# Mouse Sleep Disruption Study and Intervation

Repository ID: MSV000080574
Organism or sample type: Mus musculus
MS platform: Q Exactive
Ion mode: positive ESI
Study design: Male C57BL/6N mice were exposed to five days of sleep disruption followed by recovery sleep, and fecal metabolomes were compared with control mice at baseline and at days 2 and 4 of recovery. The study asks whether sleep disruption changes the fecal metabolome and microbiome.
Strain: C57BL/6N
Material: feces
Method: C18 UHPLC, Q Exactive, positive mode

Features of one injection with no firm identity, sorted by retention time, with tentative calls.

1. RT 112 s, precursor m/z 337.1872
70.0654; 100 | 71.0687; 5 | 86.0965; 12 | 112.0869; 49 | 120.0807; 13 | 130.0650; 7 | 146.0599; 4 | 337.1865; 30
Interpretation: Formula candidates: C16H25N4O4+, score 0.11. Fragments with one fitting formula: 130.0650 C9H8N+, 120.0807 C8H10N+, 86.0965 C5H12N+, 70.0654 C4H8N+.

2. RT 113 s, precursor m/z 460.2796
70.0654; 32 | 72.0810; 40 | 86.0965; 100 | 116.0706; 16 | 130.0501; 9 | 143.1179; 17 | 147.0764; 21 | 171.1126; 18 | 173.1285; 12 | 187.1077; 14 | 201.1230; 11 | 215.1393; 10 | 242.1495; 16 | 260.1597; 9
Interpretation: Formula candidates: C25H38N3O5+, score 0.20. Fragments with one fitting formula: 130.0501 C5H8NO3+, 116.0706 C5H10NO2+, 86.0965 C5H12N+, 72.0810 C4H10N+, 70.0654 C4H8N+.

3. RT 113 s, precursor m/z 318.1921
70.0654; 37 [C4H8N+] | 72.0810; 23 [C4H10N+] | 84.0809; 16 [C5H10N+] | 85.0285; 48 [C4H5O2+] | 86.0965; 65 [C5H12N+] | 120.0807; 100 [C8H10N+] | 147.1128; 15 | 157.0860; 26 [C8H13O3+] | 173.1282; 19 | 175.0965; 41 [C8H15O4+] | 201.1230; 15 | 205.1184; 15 | 249.1232; 15 | 318.1906; 64 [C15H28NO6+ (precursor)]
Interpretation: Tentatively the lipid CAR 8:1;O2 (C15H27NO6, [M+H]+). This scan alone may not settle the call.

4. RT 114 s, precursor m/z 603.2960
70.0654; 100 [C4H8N+] | 72.0810; 37 [C4H10N+] | 84.0444; 20 [C4H6NO+] | 86.0965; 65 [C5H12N+] | 110.0710; 13 [C5H8N3+] | 147.0442; 16 [C9H7O2+] | 162.0545; 14 [C9H8NO2+] | 185.0920; 29 [C8H13N2O3+] | 189.0866; 14 [C7H13N2O4+] | 201.1237; 14 [C9H17N2O3+] | 213.0873; 24 | 266.1132; 14 [C12H16N3O4+] | 284.1243; 30 [C12H18N3O5+] | 385.1707; 16
Interpretation: Ion formula probably C25H43N6O11+. This scan alone may not settle the call.

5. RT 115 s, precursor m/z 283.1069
70.0654; 8 [C4H8N+] | 72.0811; 4 | 86.0965; 15 | 96.0442; 9 [C5H6NO+] | 120.0806; 4 [C8H10N+] | 144.0809; 9 [C10H10N+] | 146.0600; 50 [C9H8NO+] | 147.0630; 5 | 188.0705; 100 [C11H10NO2+ loss of C5H5NO] | 189.0738; 11
Interpretation: The ion is C16H15N2O3+. This scan alone may not settle the call.
Structure candidates for C16H15N2O3 [M]+, most likely first: O=C(O)C(Cc1c[nH]c2ccccc12)[n+]1cccc(O)c1 (in silico) 0.18 | none of these 0.82

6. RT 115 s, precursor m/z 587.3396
70.0654; 100 [C4H8N+] | 72.0810; 59 [C4H10N+] | 86.0964; 67 [C5H12N+] | 110.0711; 13 [C5H8N3+] | 157.0969; 23 [C7H13N2O2+] | 169.1334; 83 [C9H17N2O+] | 185.0924; 17 [C8H13N2O3+] | 185.1279; 17 [C9H17N2O2+] | 197.1282; 62 [C10H17N2O2+] | 266.1505; 11 [C13H20N3O3+] | 284.1590; 15 | 316.1859; 58 [C14H26N3O5+] | 360.1593; 11 | 403.2181; 18 [C17H31N4O7+]
Interpretation: Ion C26H47N6O9+, likely [M+H]+ of C26H46N6O9; structure open. Class: Polypeptides.

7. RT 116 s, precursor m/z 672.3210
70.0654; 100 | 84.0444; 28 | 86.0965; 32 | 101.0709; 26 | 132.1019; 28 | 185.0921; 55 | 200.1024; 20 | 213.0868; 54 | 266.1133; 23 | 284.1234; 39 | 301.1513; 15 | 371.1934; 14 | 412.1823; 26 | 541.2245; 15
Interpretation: Fragments with one fitting formula: 101.0709 C4H9N2O+, 86.0965 C5H12N+, 84.0444 C4H6NO+, 70.0654 C4H8N+.

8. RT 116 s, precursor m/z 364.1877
70.0654; 100 [C4H8N+] | 71.0687; 7 | 72.0810; 18 [C4H10N+] | 74.0603; 11 [C3H8NO+] | 86.0965; 32 [C5H12N+] | 110.0713; 14 [C5H8N3+] | 116.0705; 9 [C5H10NO2+] | 120.0806; 19 [C8H10N+] | 157.0977; 8 [C7H13N2O2+] | 171.1129; 12 [C8H15N2O2+] | 199.1076; 9 [C9H15N2O3+] | 217.1182; 13 [C9H17N2O4+] | 263.1383; 19 [C14H19N2O3+] | 364.1845; 14 [C18H26N3O5+ (precursor)]
Interpretation: [M+H]+ of C18H25N3O5; probably Thr-Pro-Phe, CC(O)C(N)C(=O)N1CCCC1C(=O)NC(Cc1ccccc1)C(=O)O or a near isomer. Class: Polypeptides.
Structure candidates for C18H25N3O5 [M+H]+, most likely first: Thr-Pro-Phe, CC(O)C(N)C(=O)N1CCCC1C(=O)NC(Cc1ccccc1)C(=O)O 0.72 | none of these 0.28

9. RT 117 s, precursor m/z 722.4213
70.0654; 24 [C4H8N+] | 72.0810; 9 [C4H10N+] | 86.0965; 9 [C5H12N+] | 110.0712; 79 [C5H8N3+] | 138.0663; 11 [C6H8N3O+] | 155.0817; 9 [C7H11N2O2+] | 164.1184; 23 [C9H14N3+] | 209.1396; 100 | 215.1394; 21 [C10H19N2O3+] | 237.1344; 63 | 272.1586; 11 | 332.2077; 38 | 333.2110; 10 | 350.2186; 15
Interpretation: Ion formula probably C33H56N9O9+.

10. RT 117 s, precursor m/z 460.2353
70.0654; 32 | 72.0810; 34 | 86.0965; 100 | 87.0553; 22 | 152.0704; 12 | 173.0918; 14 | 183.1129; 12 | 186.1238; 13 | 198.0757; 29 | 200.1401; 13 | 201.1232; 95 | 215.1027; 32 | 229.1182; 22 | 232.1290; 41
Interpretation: Fragments with one fitting formula: 87.0553 C3H7N2O+, 86.0965 C5H12N+, 72.0810 C4H10N+, 70.0654 C4H8N+.

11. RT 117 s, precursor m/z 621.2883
70.0654; 78 [C4H8N+] | 86.0965; 19 [C5H12N+] | 110.0712; 8 [C5H8N3+] | 120.0808; 10 [C8H10N+] | 136.0755; 18 [C8H10NO+] | 143.0814; 21 [C6H11N2O2+] | 171.0766; 12 [C7H11N2O3+] | 185.0918; 9 [C8H13N2O3+] | 191.0844; 18 [C15H11+] | 215.1391; 100 | 216.1421; 11 | 219.0795; 13 | 302.1703; 10 | 344.1602; 10
Interpretation: Ion formula probably C26H42N6NaO10+. This ion alone may not settle the call.

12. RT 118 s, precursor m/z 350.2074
70.0654; 27 [C4H8N+] | 72.0810; 17 [C4H10N+] | 86.0965; 100 [C5H12N+] | 110.0711; 12 [C5H8N3+] | 116.0704; 11 [C5H10NO2+] | 120.0807; 79 [C8H10N+] | 123.0551; 30 [C6H7N2O+] | 143.0814; 26 [C6H11N2O2+] | 191.0844; 15 [C15H11+] | 233.1645; 44 [C14H21N2O+] | 236.1391; 9 [C12H18N3O2+] | 237.1227; 10 [C12H17N2O3+] | 251.1363; 25 | 350.2054; 58 [C18H28N3O4+ (precursor)]
Interpretation: Tentatively Phe-Ile-Ala, CCC(C)C(NC(=O)C(N)Cc1ccccc1)C(=O)NC(C)C(=O)O or a related isomer (C18H27N3O4, [M+H]+). Class: Polypeptides.
Structure candidates for C18H27N3O4 [M+H]+, most likely first: Phe-Ile-Ala, CCC(C)C(NC(=O)C(N)Cc1ccccc1)C(=O)NC(C)C(=O)O 0.06 | Leu-Phe-Ala, CC(C)CC(N)C(=O)NC(Cc1ccccc1)C(=O)NC(C)C(=O)O 0.06 | Ile-Phe-Ala, CCC(C)C(N)C(=O)NC(Cc1ccccc1)C(=O)NC(C)C(=O)O 0.04 | Phe-Ala-Ile, CCC(C)C(NC(=O)C(C)NC(=O)C(N)Cc1ccccc1)C(=O)O 0.03 | none of these 0.81

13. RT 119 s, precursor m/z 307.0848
65.0389; 3 [C5H5+] | 86.0965; 4 | 93.0335; 4 [C6H5O+] | 120.0443; 7 [C7H6NO+ from *c1ccc(NC=O)cc1] | 122.0712; 3 [C6H8N3+ from *Nc1nc(C)cc(C)n1] | 123.0790; 10 [C6H9N3+•] | 124.0869; 32 [C6H10N3+ from *Nc1nc(C)cc(C)n1] | 136.0392; 10 [C7H6NO2+] | 148.0504; 11 [C7H6N3O+] | 177.0545; 3 [C10H9O3+] | 184.0062; 24 [C7H6NO3S+ from *S(=O)(=O)c1ccc(NC=O)cc1] | 204.0437; 39 [C6H10N3O3S+] | 241.1082; 13 [C13H13N4O+ loss of H2O2S] | 307.0851; 100 [C13H15N4O3S+ (precursor)]
Interpretation: [M+H]+ of C13H14N4O3S, probably Cc1cc(C)nc(NS(=O)(=O)c2ccc(NC=O)cc2)n1. Class: Benzene and substituted derivatives.
Structure candidates for C13H14N4O3S [M+H]+, most likely first: Cc1cc(C)nc(NS(=O)(=O)c2ccc(NC=O)cc2)n1 0.73 | none of these 0.27

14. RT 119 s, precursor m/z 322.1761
60.0448; 6 [C2H6NO+] | 70.0654; 7 [C4H8N+] | 72.0811; 21 [C4H10N+] | 86.0965; 15 [C5H12N+] | 90.0550; 9 [C3H8NO2+] | 110.0713; 13 [C5H8N3+] | 118.0861; 10 [C5H12NO2+] | 120.0807; 95 [C8H10N+] | 121.0840; 9 | 177.1022; 100 [C10H13N2O+] | 178.1061; 12 | 205.0972; 18 [C11H13N2O2+]
Interpretation: [M+H]+ of C16H23N3O4; probably Gly-Phe-Val, CC(C)C(NC(=O)C(Cc1ccccc1)NC(=O)CN)C(=O)O or a near isomer. Class: Carboxylic acids and derivatives.
Structure candidates for C16H23N3O4 [M+H]+, most likely first: Gly-Phe-Val, CC(C)C(NC(=O)C(Cc1ccccc1)NC(=O)CN)C(=O)O 0.73 | none of these 0.27

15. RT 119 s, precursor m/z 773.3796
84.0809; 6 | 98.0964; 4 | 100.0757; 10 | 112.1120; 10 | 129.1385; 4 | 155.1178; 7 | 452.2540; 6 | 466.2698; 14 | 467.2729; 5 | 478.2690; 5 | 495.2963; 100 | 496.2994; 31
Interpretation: Fragments with one fitting formula: 112.1120 C7H14N+, 84.0809 C5H10N+.

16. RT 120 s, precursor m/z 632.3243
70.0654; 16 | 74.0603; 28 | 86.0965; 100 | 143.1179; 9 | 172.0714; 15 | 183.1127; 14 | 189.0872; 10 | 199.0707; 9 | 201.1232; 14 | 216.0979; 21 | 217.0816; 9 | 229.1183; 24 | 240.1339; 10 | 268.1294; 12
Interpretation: Fragments with one fitting formula: 86.0965 C5H12N+, 74.0603 C3H8NO+, 70.0654 C4H8N+.

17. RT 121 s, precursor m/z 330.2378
70.0654; 7 [C4H8N+] | 72.0810; 78 [C4H10N+] | 86.0965; 100 [C5H12N+] | 87.0998; 5 | 118.0862; 4 [C5H12NO2+] | 136.0756; 7 [C8H10NO+] | 185.1648; 94 [C10H21N2O+] | 186.1684; 10 | 213.1597; 38 [C11H21N2O2+] | 214.1630; 5 | 231.1702; 15 [C11H23N2O3+ loss of C5H9NO]
Interpretation: Ion C16H32N3O4+, likely [M+H]+ of C16H31N3O4; structure open. Class: Polypeptides.
Structure candidates for C16H31N3O4 [M+H]+, most likely first: Leu-Val-Val, CC(C)CC(N)C(=O)NC(C(=O)NC(C(=O)O)C(C)C)C(C)C 0.11 | Ile-Val-Val, CCC(C)C(N)C(=O)NC(C(=O)NC(C(=O)O)C(C)C)C(C)C 0.05 | Val-Ile-Val, CCC(C)C(NC(=O)C(N)C(C)C)C(=O)NC(C(=O)O)C(C)C 0.05 | Val-Leu-Val, CC(C)CC(NC(=O)C(N)C(C)C)C(=O)NC(C(=O)O)C(C)C 0.03 | none of these 0.76

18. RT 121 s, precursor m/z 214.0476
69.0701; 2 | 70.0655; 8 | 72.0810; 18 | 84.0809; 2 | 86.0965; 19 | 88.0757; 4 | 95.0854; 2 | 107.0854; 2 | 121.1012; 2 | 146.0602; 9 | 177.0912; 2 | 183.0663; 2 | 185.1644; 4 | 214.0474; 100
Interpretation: Ion formula probably C10H9NNaO3+.

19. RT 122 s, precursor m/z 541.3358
70.0655; 9 [C4H8N+] | 84.0809; 9 [C5H10N+] | 86.0965; 12 [C5H12N+] | 98.0964; 8 [C6H12N+] | 112.1120; 36 [C7H14N+] | 129.1385; 30 [C7H17N2+] | 151.0753; 10 [C9H11O2+] | 191.0701; 100 [C11H11O3+] | 192.0736; 11 | 248.1276; 19 [C14H18NO3+] | 319.2014; 8 [C18H27N2O3+] | 362.2437; 8 [C20H32N3O3+] | 377.2545; 13 [C20H33N4O3+] | 541.3381; 68 [C30H45N4O5+ (precursor)]
Interpretation: Ion C30H45N4O5+, likely [M+H]+ of C30H44N4O5; structure open.

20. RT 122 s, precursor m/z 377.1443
57.0339; 7 [C3H5O+] | 69.0338; 14 [C4H5O+] | 70.0654; 29 [C4H8N+] | 72.0810; 10 [C4H10N+] | 86.0965; 30 [C5H12N+] | 99.0440; 10 [C5H7O2+] | 104.0527; 9 | 164.1069; 11 [C10H14NO+] | 172.0867; 7 [C10H10N3+] | 200.1277; 10 | 243.0874; 100 | 244.0910; 13 | 323.1960; 28 | 377.1453; 90 [C17H21N4O6+ (precursor)]
Interpretation: [M+H]+ of C17H20N4O6, probably Riboflavin, Cc1cc2nc3c(=O)[nH]c(=O)nc-3n(CC(O)C(O)C(O)CO)c2cc1C. Class: Pteridines and derivatives.
Structure candidates for C17H20N4O6 [M+H]+, most likely first: Riboflavin, Cc1cc2nc3c(=O)[nH]c(=O)nc-3n(CC(O)C(O)C(O)CO)c2cc1C 0.81 | Cc1cc2nc3[nH]c(=O)n(CC(O)C(O)C(O)CO)c(=O)c3nc2cc1C 0.04 | none of these 0.15

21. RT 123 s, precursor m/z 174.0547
86.0965; 14 | 132.1018; 4 | 146.0600; 100 [C9H8NO+ loss of CO] | 147.0635; 11 | 150.0143; 5
Interpretation: Ion C10H8NO2+, likely [M+H]+ of C10H7NO2; structure open.
Structure candidates, most likely first: N-Phenylmaleimide, O=C1C=CC(=O)N1c1ccccc1 as [M+H]+ 0.09 | (2-oxo-2,3-dihydro-1H-indol-3-yl)acetic acid, O=C(O)CC1C(O)=Nc2ccccc21 as [M+H-H2O]+ 0.06 | none of these 0.85

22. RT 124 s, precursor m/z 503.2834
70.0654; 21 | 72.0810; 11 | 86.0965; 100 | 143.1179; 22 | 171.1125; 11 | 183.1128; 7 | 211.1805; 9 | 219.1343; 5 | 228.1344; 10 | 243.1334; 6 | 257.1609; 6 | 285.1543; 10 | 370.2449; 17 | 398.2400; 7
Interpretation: Fragments with one fitting formula: 86.0965 C5H12N+, 72.0810 C4H10N+, 70.0654 C4H8N+.

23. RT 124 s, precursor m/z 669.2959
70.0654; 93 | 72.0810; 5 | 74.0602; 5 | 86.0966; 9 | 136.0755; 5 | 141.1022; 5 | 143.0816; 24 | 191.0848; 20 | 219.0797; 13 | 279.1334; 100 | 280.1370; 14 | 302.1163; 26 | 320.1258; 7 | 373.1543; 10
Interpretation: Fragments with one fitting formula: 86.0966 C5H12N+, 72.0810 C4H10N+, 70.0654 C4H8N+.

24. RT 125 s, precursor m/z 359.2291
70.0654; 14 [C4H8N+] | 86.0965; 76 [C5H12N+] | 87.0553; 4 [C3H7N2O+] | 132.1018; 7 [C6H14NO2+] | 141.1021; 14 [C7H13N2O+] | 155.1178; 23 [C8H15N2O+] | 183.1128; 19 [C9H15N2O2+] | 200.1392; 100 [C9H18N3O2+] | 201.1425; 10 | 228.1342; 20 [C10H18N3O3+] | 229.1546; 7 [C11H21N2O3+]
Interpretation: Tentatively Asn-Leu-Ile, CCC(C)C(NC(=O)C(CC(C)C)NC(=O)C(N)CC(N)=O)C(=O)O or a related isomer (C16H30N4O5, [M+H]+). Class: Polypeptides.

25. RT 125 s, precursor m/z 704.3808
70.0654; 92 [C4H8N+] | 74.0603; 31 [C3H8NO+] | 86.0965; 51 [C5H12N+] | 116.0708; 13 [C5H10NO2+] | 143.0815; 13 [C6H11N2O2+] | 157.0972; 11 [C7H13N2O2+] | 161.0921; 13 [C6H13N2O3+] | 171.0763; 27 [C7H11N2O3+] | 183.1491; 100 [C10H19N2O+] | 189.0869; 19 | 211.1440; 67 [C11H19N2O2+] | 328.2226; 81 | 329.2264; 14 | 359.1546; 12
Interpretation: Ion formula probably C30H54N7O12+.

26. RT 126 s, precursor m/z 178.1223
58.0656; 19 [C3H8N+ dimethyliminium] | 91.0542; 10 [C7H7+ loss of C4H9NO] | 117.0334; 2 | 119.0491; 48 [C8H7O+ from *CC(=O)c1ccccc1] | 120.0525; 4 | 128.9507; 4 | 145.0284; 8 | 146.9613; 2 | 150.0549; 2 | 178.1225; 100 [C11H16NO+ (precursor)]
Interpretation: [M]+ of C11H16NO, probably trimethyl(phenacyl)azanium, C[N+](C)(C)CC(=O)c1ccccc1. This scan alone may not settle the call.
Structure candidates for C11H16NO [M]+, most likely first: trimethyl(phenacyl)azanium, C[N+](C)(C)CC(=O)c1ccccc1 0.72 | none of these 0.28

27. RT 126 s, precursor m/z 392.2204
70.0654; 100 [C4H8N+] | 72.0810; 13 [C4H10N+] | 86.0965; 28 [C5H12N+] | 90.0549; 10 [C3H8NO2+] | 104.0528; 11 | 120.0807; 23 [C8H10N+] | 136.0756; 30 [C8H10NO+] | 143.1177; 11 [C7H15N2O+] | 149.0233; 33 [C8H5O3+] | 229.1547; 79 [C11H21N2O3+] | 230.1580; 10 | 233.1285; 16 [C13H17N2O2+] | 261.1229; 10 [C14H17N2O3+] | 392.2184; 13 [C20H30N3O5+ (precursor)]
Interpretation: Ion C20H30N3O5+, likely [M+H]+ of C20H29N3O5; structure open. This scan alone may not settle the call.

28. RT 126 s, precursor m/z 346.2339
70.0654; 16 [C4H8N+] | 72.0810; 12 [C4H10N+] | 74.0603; 8 [C3H8NO+] | 86.0965; 34 [C5H12N+] | 101.0710; 15 [C4H9N2O+] | 110.0712; 8 [C5H8N3+] | 116.0704; 13 [C5H10NO2+] | 120.0808; 9 [C8H10N+] | 137.0596; 11 [C8H9O2+] | 143.1174; 7 [C7H15N2O+] | 159.0921; 8 [C10H11N2+] | 187.1440; 100 [C9H19N2O2+] | 188.1478; 10 | 215.1391; 19 [C10H19N2O3+]
Interpretation: Tentatively Thr-Leu-Ile, CCC(C)C(NC(=O)C(CC(C)C)NC(=O)C(N)C(C)O)C(=O)O or a related isomer (C16H31N3O5, [M+H]+). Class: Polypeptides.
Structure candidates for C16H31N3O5 [M+H]+, most likely first: Thr-Ile-Ile, CCC(C)C(NC(=O)C(NC(=O)C(N)C(C)O)C(C)CC)C(=O)O 0.18 | Thr-Leu-Ile, CCC(C)C(NC(=O)C(CC(C)C)NC(=O)C(N)C(C)O)C(=O)O 0.05 | Thr-Ile-Leu, CCC(C)C(NC(=O)C(N)C(C)O)C(=O)NC(CC(C)C)C(=O)O 0.04 | none of these 0.73

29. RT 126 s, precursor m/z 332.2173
60.0448; 5 [C2H6NO+] | 72.0810; 6 [C4H10N+] | 86.0965; 33 [C5H12N+] | 87.0553; 7 [C3H7N2O+] | 128.1069; 6 [C7H14NO+] | 132.1019; 5 [C6H14NO2+] | 173.1284; 100 [C8H17N2O2+] | 174.1320; 9 | 201.1232; 18 [C9H17N2O3+]
Interpretation: Tentatively Ser-Ile-Leu, CCC(C)C(NC(=O)C(N)CO)C(=O)NC(CC(C)C)C(=O)O or a related isomer (C15H29N3O5, [M+H]+). Class: Carboxylic acids and derivatives.
Structure candidates for C15H29N3O5 [M+H]+, most likely first: Ser-Ile-Ile, CCC(C)C(NC(=O)C(NC(=O)C(N)CO)C(C)CC)C(=O)O 0.16 | Ser-Ile-Leu, CCC(C)C(NC(=O)C(N)CO)C(=O)NC(CC(C)C)C(=O)O 0.10 | Ser-Leu-Leu, CC(C)CC(NC(=O)C(CC(C)C)NC(=O)C(N)CO)C(=O)O 0.04 | Ser-Leu-Ile, CCC(C)C(NC(=O)C(CC(C)C)NC(=O)C(N)CO)C(=O)O 0.04 | none of these 0.66
